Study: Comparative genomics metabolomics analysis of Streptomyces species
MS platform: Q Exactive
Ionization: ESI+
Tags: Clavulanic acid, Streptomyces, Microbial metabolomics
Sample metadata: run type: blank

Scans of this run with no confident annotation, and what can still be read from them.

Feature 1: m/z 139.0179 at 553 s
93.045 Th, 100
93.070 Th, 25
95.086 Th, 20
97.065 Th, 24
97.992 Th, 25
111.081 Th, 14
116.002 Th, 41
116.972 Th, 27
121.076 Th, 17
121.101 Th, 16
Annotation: No annotation.

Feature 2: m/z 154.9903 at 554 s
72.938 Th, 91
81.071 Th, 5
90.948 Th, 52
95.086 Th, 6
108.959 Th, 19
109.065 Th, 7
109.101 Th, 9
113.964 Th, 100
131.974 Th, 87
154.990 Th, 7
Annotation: Likely inorganic or metal-containing ion.

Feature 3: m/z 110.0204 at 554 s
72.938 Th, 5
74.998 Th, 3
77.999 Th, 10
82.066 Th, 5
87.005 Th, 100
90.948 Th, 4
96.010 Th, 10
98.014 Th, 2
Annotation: Reads as magnesium adduct ion (MgC2H4N3O+). This scan alone may not settle the call.

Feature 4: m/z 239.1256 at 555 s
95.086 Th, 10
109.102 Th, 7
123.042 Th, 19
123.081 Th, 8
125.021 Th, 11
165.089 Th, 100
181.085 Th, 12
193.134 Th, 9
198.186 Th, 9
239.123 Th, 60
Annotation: By mass alone: 109.102 C8H13+, 95.086 C7H11+.

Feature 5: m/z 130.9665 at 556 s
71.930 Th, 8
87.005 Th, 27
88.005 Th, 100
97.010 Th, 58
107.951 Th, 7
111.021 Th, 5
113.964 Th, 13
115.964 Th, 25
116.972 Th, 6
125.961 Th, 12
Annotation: Reads as iron adduct ion (FeC2H5NO2+). This scan alone may not settle the call.

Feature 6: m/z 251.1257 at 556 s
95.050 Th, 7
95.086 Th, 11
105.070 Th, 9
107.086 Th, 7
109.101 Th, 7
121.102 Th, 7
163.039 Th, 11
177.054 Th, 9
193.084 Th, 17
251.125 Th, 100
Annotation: Best ion formula, uncertain: C12H20NaO4+. This scan alone may not settle the call.
Annotated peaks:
251.125 = precursor
193.084 = C9H14NaO3+ (loss of C3H6O)
121.102 = C9H13+ (loss of C3H7NaO4)
109.101 = C8H13+ (loss of C4H7NaO4)
107.086 = C8H11+ (loss of C4H9NaO4)
105.070 = C8H9+ (loss of C4H11NaO4)
95.086 = C7H11+ (loss of C5H9NaO4)
95.050 = C6H7O+ (loss of C6H13NaO3)

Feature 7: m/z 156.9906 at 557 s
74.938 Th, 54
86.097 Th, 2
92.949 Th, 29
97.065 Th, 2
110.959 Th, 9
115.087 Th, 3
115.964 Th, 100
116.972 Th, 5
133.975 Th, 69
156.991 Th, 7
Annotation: Likely inorganic or metal-containing ion.

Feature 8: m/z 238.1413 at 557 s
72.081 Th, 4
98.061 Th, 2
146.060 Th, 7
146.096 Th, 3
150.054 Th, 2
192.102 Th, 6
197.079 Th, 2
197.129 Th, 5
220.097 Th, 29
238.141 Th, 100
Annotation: Best ion formula, uncertain: C11H21NNaO3+. This ion alone may not settle the call.

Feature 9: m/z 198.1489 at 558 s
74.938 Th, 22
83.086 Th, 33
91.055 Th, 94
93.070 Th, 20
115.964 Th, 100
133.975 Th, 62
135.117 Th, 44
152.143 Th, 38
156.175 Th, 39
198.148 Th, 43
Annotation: Best ion formula, uncertain: C11H20NO2+. This ion alone may not settle the call.
Annotated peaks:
198.148 = precursor
152.143 = C10H18N+ (loss of CH2O2)
135.117 = C10H15+ (loss of CH5NO2)
93.070 = C7H9+ (loss of C4H11NO2)
91.055 = C7H7+ (loss of C4H13NO2)
83.086 = C6H11+ (loss of C5H9NO2)

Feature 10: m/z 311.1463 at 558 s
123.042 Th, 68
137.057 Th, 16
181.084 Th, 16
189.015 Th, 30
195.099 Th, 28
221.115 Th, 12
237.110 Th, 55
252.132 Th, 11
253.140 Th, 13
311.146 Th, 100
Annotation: Best ion formula, uncertain: C14H24NaO6+.
Annotated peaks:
311.146 = precursor
237.110 = C11H18NaO4+ (loss of C3H6O2)
221.115 = C11H18NaO3+ (loss of C3H6O3)
195.099 = C9H16NaO3+ (loss of C5H8O3)
181.084 = C8H14NaO3+ (loss of C6H10O3)
137.057 = C6H10NaO2+ (loss of C8H14O4)
123.042 = C5H8NaO2+ (loss of C9H16O4)

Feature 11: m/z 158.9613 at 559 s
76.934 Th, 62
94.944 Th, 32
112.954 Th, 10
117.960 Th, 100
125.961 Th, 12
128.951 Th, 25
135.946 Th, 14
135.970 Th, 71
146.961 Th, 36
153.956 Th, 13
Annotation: Likely inorganic or metal-containing ion.

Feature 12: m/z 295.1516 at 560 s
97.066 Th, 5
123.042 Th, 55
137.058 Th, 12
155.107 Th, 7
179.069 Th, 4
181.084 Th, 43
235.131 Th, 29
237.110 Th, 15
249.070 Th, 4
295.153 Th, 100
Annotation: C14H24NaO5+; most likely C14H24O5 as [M+Na]+. No structure assigned.
Annotated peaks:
295.153 = precursor
237.110 = C11H18NaO4+ (loss of C3H6O)
235.131 = C12H20NaO3+ (loss of C2H4O2)
181.084 = C8H14NaO3+ (loss of C6H10O2)
179.069 = C8H12NaO3+ (loss of C6H12O2)
155.107 = C9H15O2+ (loss of C5H9NaO3)
137.058 = C6H10NaO2+ (loss of C8H14O3)
123.042 = C5H8NaO2+ (loss of C9H16O3)
97.066 = C6H9O+ (loss of C8H15NaO4)

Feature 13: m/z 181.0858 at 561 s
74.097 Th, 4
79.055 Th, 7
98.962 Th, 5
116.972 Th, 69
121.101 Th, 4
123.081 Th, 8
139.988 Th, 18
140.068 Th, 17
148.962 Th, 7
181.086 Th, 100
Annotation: C10H13O3+; most likely C10H12O3 as [M+H]+. No structure assigned. Much of the strong signal is not assigned to this ion.

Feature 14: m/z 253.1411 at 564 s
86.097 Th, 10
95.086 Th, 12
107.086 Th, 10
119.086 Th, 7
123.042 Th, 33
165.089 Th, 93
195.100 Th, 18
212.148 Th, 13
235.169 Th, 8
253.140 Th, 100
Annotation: By mass alone: 95.086 C7H11+, 86.097 C5H12N+.

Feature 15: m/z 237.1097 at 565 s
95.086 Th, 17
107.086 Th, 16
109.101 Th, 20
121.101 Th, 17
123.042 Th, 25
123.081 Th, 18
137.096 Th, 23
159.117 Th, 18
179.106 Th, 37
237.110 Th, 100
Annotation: C11H18NaO4+; most likely C11H18O4 as [M+Na]+. No structure assigned.
Annotated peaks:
237.110 = precursor
179.106 = C11H15O2+ (loss of H3NaO2)
137.096 = C9H13O+ (loss of C2H5NaO3)
123.081 = C8H11O+ (loss of C3H7NaO3)
123.042 = C5H8NaO2+ (loss of C6H10O2)
121.101 = C9H13+ (loss of C2H5NaO4)
109.101 = C8H13+ (loss of C3H5NaO4)
107.086 = C8H11+ (loss of C3H7NaO4)
95.086 = C7H11+ (loss of C4H7NaO4)
